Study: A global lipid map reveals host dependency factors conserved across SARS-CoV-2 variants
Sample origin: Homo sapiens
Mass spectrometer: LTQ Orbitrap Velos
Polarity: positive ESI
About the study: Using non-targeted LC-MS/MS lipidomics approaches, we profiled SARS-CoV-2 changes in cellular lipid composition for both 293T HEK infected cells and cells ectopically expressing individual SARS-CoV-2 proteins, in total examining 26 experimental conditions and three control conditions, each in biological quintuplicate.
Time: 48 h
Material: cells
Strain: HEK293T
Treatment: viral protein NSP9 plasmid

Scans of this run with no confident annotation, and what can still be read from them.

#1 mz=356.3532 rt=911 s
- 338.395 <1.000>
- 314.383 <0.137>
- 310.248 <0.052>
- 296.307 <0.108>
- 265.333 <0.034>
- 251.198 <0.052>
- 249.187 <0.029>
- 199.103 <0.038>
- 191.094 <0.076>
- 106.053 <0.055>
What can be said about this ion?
The ion is C22H46NO2+. This scan alone may not settle the call. Some main peaks are unassigned, so the spectrum may be mixed.

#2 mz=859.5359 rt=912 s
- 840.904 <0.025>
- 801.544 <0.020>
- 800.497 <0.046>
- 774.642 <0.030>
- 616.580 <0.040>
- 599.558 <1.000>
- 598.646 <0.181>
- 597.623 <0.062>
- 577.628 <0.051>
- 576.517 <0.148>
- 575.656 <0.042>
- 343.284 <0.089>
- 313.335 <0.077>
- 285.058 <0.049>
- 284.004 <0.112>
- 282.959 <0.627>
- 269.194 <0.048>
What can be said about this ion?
Likely formula C45H79O13P ([M+H]+, ion C45H80O13P+). This scan alone may not settle the call.
Peaks:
- 599.558 = C44H71+

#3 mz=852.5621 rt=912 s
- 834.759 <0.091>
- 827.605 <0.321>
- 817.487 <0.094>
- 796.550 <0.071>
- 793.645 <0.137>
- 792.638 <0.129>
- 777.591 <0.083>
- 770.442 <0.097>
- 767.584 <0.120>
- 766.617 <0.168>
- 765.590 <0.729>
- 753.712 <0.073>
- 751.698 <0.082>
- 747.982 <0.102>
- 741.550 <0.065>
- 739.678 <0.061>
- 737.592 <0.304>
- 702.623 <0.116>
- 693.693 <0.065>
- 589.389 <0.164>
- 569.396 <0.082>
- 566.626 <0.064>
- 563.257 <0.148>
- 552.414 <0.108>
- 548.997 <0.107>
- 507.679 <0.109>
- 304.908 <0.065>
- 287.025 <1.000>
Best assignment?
Best ion formula, uncertain: C43H83NO13P+.

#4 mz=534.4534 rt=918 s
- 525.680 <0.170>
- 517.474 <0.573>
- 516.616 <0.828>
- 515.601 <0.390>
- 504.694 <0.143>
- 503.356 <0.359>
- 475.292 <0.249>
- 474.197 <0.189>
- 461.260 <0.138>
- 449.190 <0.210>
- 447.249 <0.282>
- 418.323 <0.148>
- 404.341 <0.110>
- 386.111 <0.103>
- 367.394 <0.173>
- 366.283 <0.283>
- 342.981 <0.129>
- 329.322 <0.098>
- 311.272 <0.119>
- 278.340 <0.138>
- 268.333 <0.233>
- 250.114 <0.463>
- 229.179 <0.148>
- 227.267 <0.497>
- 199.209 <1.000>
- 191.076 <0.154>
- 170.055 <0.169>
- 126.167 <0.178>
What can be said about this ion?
Best ion formula, uncertain: C33H60NO4+. This scan alone may not settle the call. Some main peaks are unassigned, so the spectrum may be mixed.

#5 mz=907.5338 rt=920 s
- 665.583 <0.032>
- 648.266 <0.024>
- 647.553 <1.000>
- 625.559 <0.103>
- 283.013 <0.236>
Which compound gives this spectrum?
Likely formula C47H81O13P ([M+Na]+, ion C47H81NaO13P+). This scan alone may not settle the call.
Peaks:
- 625.559 = C42H73O3+

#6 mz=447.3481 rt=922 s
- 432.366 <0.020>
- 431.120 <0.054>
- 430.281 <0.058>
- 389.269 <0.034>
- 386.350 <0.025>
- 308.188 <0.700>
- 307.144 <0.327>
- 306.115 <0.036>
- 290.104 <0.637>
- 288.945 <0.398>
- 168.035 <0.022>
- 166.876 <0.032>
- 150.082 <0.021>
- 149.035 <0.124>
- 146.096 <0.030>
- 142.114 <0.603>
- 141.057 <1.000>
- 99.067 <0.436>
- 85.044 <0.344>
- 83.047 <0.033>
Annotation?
Best ion formula, uncertain: C28H47O4+. This scan alone may not settle the call. Some main peaks are unassigned, so the spectrum may be mixed.

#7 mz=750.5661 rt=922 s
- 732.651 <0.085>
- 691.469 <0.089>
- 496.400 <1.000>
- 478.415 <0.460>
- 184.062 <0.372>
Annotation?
A weak lead: PC 32:0;O, C40H80NO9P, [M+H]+. This scan alone may not settle the call.
Peaks:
- 496.400 = C29H54NO5+

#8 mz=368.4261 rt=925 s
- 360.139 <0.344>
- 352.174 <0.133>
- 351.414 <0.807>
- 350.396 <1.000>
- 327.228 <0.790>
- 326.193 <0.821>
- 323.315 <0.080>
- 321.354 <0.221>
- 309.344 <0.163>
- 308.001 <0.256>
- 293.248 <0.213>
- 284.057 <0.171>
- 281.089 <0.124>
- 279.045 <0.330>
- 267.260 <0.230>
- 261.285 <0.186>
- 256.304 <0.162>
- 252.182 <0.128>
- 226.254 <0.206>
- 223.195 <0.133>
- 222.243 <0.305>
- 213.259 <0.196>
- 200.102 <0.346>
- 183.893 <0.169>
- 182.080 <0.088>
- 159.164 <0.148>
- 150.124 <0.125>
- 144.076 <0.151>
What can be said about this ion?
Best ion formula, uncertain: C25H54N+. Some main peaks are unassigned, so the spectrum may be mixed.

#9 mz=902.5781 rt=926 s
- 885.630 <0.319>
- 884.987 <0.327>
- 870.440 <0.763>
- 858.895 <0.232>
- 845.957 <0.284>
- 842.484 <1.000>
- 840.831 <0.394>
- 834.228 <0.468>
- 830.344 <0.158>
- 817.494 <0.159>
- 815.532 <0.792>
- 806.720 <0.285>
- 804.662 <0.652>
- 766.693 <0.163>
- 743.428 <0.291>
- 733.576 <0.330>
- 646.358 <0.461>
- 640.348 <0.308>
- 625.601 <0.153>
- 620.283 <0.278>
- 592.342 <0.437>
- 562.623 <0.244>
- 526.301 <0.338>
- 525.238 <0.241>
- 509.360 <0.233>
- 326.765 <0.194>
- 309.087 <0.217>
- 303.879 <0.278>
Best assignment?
Best ion formula, uncertain: C47H85NO13P+. This scan alone may not settle the call. Some main peaks are unassigned, so the spectrum may be mixed.

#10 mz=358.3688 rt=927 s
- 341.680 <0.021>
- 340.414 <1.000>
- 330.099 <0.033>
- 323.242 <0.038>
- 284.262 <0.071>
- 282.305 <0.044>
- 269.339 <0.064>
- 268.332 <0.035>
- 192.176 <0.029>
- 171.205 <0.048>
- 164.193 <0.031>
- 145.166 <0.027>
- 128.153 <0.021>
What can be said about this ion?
Best ion formula, uncertain: C22H48NO2+. This scan alone may not settle the call.

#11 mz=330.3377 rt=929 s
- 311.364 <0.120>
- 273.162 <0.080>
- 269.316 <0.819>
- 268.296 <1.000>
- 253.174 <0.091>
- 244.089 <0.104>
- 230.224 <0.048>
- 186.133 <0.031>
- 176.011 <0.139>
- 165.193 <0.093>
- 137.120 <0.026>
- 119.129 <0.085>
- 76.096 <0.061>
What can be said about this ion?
Best ion formula, uncertain: C20H44NO2+. This scan alone may not settle the call. Some main peaks are unassigned, so the spectrum may be mixed.

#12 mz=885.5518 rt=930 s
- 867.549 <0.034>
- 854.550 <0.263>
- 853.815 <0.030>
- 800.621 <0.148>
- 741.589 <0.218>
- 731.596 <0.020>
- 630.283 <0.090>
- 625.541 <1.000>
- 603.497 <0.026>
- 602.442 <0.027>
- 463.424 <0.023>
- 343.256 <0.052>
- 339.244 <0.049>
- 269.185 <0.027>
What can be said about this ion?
Likely the lipid PI 38:5 (C47H81O13P, [M+H]+). This scan alone may not settle the call.
Peaks:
- 625.541 = C38H73O6+

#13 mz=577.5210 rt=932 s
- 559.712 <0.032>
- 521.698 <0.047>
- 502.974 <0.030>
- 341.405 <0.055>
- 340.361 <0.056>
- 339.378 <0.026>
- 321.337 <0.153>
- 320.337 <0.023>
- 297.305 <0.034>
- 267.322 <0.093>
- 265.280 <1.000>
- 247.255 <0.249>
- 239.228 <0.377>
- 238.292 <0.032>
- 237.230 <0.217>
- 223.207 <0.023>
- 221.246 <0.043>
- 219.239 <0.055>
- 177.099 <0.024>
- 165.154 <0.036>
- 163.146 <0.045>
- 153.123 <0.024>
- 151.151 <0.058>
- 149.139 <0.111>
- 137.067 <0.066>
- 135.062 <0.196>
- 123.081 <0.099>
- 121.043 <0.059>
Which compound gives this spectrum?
Best ion formula, uncertain: C37H69O4+. This scan alone may not settle the call. Some main peaks are unassigned, so the spectrum may be mixed.

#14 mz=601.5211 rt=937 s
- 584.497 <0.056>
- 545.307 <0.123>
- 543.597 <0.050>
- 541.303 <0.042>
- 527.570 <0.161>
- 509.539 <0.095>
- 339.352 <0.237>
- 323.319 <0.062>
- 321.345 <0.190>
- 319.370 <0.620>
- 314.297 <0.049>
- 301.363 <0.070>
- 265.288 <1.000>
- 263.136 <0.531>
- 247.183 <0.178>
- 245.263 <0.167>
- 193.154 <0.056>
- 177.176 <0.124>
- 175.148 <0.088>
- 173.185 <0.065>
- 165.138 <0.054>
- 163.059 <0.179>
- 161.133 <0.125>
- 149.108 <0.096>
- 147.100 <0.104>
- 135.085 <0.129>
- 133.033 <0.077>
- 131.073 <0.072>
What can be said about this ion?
Best ion formula, uncertain: C39H69O4+. This scan alone may not settle the call. Some main peaks are unassigned, so the spectrum may be mixed.

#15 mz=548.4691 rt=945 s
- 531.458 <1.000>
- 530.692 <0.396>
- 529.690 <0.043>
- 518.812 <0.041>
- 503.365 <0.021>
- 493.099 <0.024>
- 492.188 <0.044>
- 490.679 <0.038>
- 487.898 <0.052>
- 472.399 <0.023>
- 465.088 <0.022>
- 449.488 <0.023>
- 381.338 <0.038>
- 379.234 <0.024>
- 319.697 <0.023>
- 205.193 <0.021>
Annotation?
Best ion formula, uncertain: C34H62NO4+. This scan alone may not settle the call. Some main peaks are unassigned, so the spectrum may be mixed.

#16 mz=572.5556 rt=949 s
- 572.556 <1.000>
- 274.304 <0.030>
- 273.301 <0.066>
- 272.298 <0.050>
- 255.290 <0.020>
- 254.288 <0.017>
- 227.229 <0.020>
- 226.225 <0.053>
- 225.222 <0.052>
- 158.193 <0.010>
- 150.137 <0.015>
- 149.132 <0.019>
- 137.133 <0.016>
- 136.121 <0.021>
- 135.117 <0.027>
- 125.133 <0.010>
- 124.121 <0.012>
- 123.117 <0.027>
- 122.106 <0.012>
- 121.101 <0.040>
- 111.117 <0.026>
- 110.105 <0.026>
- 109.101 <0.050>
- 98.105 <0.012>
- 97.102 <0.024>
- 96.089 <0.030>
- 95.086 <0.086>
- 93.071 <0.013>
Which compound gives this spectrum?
By mass alone: 137.133 C10H17+, 135.117 C10H15+, 125.133 C9H17+, 123.117 C9H15+, 121.101 C9H13+, 111.117 C8H15+, 109.101 C8H13+, 97.102 C7H13+, 95.086 C7H11+, 93.071 C7H9+. Formula: undetermined. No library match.

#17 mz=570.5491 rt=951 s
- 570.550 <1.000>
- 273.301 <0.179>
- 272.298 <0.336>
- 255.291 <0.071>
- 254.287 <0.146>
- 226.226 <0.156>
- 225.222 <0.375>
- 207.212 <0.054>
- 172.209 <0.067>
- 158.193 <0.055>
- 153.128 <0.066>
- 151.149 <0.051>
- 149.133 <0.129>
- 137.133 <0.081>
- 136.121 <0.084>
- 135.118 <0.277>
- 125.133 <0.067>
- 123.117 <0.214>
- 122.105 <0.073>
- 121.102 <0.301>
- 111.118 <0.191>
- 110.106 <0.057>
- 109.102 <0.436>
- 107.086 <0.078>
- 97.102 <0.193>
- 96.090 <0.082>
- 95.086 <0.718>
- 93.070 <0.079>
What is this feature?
By mass alone: 153.128 C10H17O+, 149.133 C11H17+, 137.133 C10H17+, 135.118 C10H15+, 125.133 C9H17+, 123.117 C9H15+, 121.102 C9H13+, 111.118 C8H15+, 109.102 C8H13+, 107.086 C8H11+, 97.102 C7H13+, 95.086 C7H11+, 93.070 C7H9+. Formula: undetermined. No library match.

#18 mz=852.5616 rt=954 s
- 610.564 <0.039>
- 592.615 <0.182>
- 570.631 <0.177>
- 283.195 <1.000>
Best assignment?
Best ion formula, uncertain: C43H83NO13P+. This scan alone may not settle the call.

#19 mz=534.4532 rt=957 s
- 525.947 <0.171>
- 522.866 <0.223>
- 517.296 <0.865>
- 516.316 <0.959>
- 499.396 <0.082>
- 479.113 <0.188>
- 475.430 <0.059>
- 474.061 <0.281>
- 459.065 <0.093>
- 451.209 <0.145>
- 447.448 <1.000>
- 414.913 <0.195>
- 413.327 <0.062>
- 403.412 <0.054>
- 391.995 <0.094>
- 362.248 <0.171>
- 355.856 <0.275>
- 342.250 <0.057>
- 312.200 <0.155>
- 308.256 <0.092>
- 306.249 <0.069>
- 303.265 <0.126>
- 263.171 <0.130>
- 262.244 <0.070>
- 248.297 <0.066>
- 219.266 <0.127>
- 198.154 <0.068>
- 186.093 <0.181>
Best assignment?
Best ion formula, uncertain: C33H60NO4+. This scan alone may not settle the call. Some main peaks are unassigned, so the spectrum may be mixed.
